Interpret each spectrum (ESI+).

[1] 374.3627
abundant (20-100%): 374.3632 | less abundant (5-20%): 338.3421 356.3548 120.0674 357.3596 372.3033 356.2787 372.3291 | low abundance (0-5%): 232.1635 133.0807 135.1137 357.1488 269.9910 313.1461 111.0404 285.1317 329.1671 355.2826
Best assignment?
Ion formula probably C22H48NO3+. It comes off at 6.3 min.

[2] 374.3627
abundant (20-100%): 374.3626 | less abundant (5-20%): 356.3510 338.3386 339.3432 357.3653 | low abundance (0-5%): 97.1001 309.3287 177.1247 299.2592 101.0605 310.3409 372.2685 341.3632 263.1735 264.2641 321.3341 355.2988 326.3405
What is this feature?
Ion formula probably C22H48NO3+. It comes off at 6.3 min.

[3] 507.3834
abundant (20-100%): 324.3270 [C21H42NO+] 507.3841 [C26H55N2O5S+ precursor] | less abundant (5-20%): 325.3276 177.1101 89.0611 | low abundance (0-5%): 226.1834 459.2643 175.1133 201.1122 419.2955 327.2188 241.1176 469.3503 105.0682 245.1500 89.1152 221.1351 337.2541
What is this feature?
C26H55N2O5S+; most likely C26H54N2O5S as [M+H]+. No structure assigned. It comes off at 6.3 min.
Ranked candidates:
CCCCCCCCCCCCCCCCCC(=O)NCCC[N+](C)(C)CC(O)CS(=O)(=O)[O-] as [M+H]+ 48%
CC(C)CCCCCCCCCCCCCCC(=O)NCCC[N+](C)(C)CC(O)CS(=O)(=O)O as [M]+ 11%
not listed 41%

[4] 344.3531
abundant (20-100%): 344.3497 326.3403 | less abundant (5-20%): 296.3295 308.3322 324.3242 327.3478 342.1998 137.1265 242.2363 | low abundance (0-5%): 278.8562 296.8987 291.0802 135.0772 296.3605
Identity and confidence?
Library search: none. Candidate ion formulas, none certain: C21H46NO2+ (score 0.91, explains 52%). Top candidate: [M+H]+ of C21H45NO2. If C21H46NO2+: fragment formulas: 326.3403 C21H44NO+, 308.3322 C21H42N+, 296.3295 C20H42N+. Neutral losses: 2 H2O to 308.3322. It comes off at 6.3 min.

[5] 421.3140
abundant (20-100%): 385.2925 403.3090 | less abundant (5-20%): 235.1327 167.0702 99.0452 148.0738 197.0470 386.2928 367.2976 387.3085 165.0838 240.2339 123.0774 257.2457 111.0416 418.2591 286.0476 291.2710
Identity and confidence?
Ion formula probably C22H45O7+. This scan alone may not settle the call. It comes off at 6.4 min.

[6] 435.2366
abundant (20-100%): 355.2803 [C19H40NaO4+] 356.2841 | less abundant (5-20%): 435.2316 97.0288 [C5H5O2+] 308.1064 146.0634 165.1255 [C9H18NaO+] | low abundance (0-5%): 145.0490 [C6H9O4+] 165.0755 358.2946 274.8329 358.0795
Annotation?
C19H40NaO7S+; most likely C19H40O7S as [M+Na]+. No structure assigned. Likely class: Organic sulfuric acids and derivatives. It comes off at 6.4 min.
Ranked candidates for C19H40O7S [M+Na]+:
2-[2-(2-tridecoxyethoxy)ethoxy]ethyl hydrogen sulfate, CCCCCCCCCCCCCOCCOCCOCCOS(=O)(=O)O 40%
not listed 60%

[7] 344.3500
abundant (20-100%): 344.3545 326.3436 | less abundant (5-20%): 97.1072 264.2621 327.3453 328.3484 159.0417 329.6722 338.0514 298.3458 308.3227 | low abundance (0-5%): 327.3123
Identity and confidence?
Ion formula probably C21H46NO2+. This scan alone may not settle the call. It comes off at 6.4 min.

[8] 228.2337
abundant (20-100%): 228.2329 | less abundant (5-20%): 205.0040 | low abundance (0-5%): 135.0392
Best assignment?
Ion formula probably C14H30NO+. This scan alone may not settle the call. It comes off at 6.4 min.

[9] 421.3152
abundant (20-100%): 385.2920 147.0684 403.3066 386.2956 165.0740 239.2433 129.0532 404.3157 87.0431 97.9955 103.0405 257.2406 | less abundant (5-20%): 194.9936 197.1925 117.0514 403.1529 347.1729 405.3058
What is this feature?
C22H45O7+; most likely C22H44O7 as [M+H]+. No structure assigned. Much of the strong signal is not assigned to this ion. It comes off at 6.4 min.

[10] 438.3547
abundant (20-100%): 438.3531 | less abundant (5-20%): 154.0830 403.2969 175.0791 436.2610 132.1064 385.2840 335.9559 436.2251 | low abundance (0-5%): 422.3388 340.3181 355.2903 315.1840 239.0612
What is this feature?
Ion formula probably C24H49NNaO4+. Another ion of the same compound would help confirm this. It comes off at 6.4 min.

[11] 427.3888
abundant (20-100%): 324.3258 [C21H42NO+] | less abundant (5-20%): 325.3306 427.3890 [C25H51N2O3+ precursor]
Identity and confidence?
[M+H]+ of C25H50N2O3; a weak lead is carboxymethyl-dimethyl-[3-(octadecanoylamino)propyl]azanium, CCCCCCCCCCCCCCCCCC(=O)NCCC[N+](C)(C)CC(=O)[O-] or something close to it. It comes off at 6.4 min.
Ranked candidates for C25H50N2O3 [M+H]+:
carboxymethyl-dimethyl-[3-(octadecanoylamino)propyl]azanium, CCCCCCCCCCCCCCCCCC(=O)NCCC[N+](C)(C)CC(=O)[O-] 69%
CC(C)CCCCCCCCCCCCCCC(=O)NCCC[N+](C)(C)CC(=O)[O-] 6%
not listed 25%

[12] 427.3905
abundant (20-100%): 324.3263 [C21H42NO+] | less abundant (5-20%): 427.3903 [C25H51N2O3+ precursor] 325.3286 | low abundance (0-5%): 115.0698
What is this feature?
[M+H]+ of C25H50N2O3; a weak lead is carboxymethyl-dimethyl-[3-(octadecanoylamino)propyl]azanium, CCCCCCCCCCCCCCCCCC(=O)NCCC[N+](C)(C)CC(=O)[O-] or something close to it. It comes off at 6.4 min.
Ranked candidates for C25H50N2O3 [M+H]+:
carboxymethyl-dimethyl-[3-(octadecanoylamino)propyl]azanium, CCCCCCCCCCCCCCCCCC(=O)NCCC[N+](C)(C)CC(=O)[O-] 60%
CC(C)CCCCCCCCCCCCCCC(=O)NCCC[N+](C)(C)CC(=O)[O-] 4%
not listed 36%

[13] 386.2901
abundant (20-100%): 148.0618 [C5H10NO4+] 130.0490 [C5H8NO3+] 386.2911 [C21H40NO5+ precursor] 239.2414 | less abundant (5-20%): 149.0620 102.0566 97.1029 368.2744 358.2726 324.3319 240.2877 217.1262 109.1010 [C8H13+] | low abundance (0-5%): 343.2071 283.2623 [C18H35O2+] 369.2747 95.0495 366.2980
Annotation?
Ion formula probably C21H40NO5+. This scan alone may not settle the call. It comes off at 6.4 min.

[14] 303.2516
abundant (20-100%): 285.2411 [C17H33O3+] 211.2025 | less abundant (5-20%): 212.2127 193.1956 [C14H25+] 286.2395 229.2128 95.0832 121.1024 [C9H13+] 183.1015 85.1034 97.0981 113.1292 159.1155 241.1223 123.1173 [C9H15+] | low abundance (0-5%): 247.2216 252.1329 173.1300
Which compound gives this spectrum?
Probably MG 14:0, C17H34O4, as [M+H]+. This scan alone may not settle the call. It comes off at 6.5 min.

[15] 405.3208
abundant (20-100%): 145.0506 [C6H9O4+] 85.0293 [C4H5O2+] 127.0413 163.0618 | less abundant (5-20%): 97.0282 [C5H5O2+] 91.0399 [C3H7O3+] 211.2057 [C14H27O+] 109.0323 239.1445 87.0336 264.0816 146.0587 403.1678 303.2506 127.0735 209.0495 | low abundance (0-5%): 265.1089 350.1182
Best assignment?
Ion formula probably C22H45O6+. Another ion of the same compound would help confirm this. It comes off at 6.5 min.

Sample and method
Source: Homo sapiens
MS platform: maXis
Preparation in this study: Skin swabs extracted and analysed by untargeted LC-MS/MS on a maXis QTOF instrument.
Material: skin swab
Clinical group: psoriasis
Data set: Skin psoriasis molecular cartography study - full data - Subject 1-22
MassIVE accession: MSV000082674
